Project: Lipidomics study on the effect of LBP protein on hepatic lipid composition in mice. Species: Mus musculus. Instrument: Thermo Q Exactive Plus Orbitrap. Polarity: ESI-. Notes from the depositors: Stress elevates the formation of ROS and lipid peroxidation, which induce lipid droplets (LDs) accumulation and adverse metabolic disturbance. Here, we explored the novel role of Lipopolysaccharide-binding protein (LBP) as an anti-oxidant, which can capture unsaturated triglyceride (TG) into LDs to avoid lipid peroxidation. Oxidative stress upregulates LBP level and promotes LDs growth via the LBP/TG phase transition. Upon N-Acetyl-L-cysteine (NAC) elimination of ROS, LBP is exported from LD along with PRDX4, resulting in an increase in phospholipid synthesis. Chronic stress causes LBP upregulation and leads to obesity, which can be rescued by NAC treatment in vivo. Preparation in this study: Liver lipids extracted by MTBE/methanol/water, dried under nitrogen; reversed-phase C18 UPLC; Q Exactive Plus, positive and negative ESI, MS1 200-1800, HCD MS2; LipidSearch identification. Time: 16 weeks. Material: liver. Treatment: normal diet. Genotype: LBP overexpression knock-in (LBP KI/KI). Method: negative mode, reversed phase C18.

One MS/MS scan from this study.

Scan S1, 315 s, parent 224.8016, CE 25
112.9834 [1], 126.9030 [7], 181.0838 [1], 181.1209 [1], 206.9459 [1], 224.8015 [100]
Likely inorganic or metal-containing ion. Confidence 0.80.
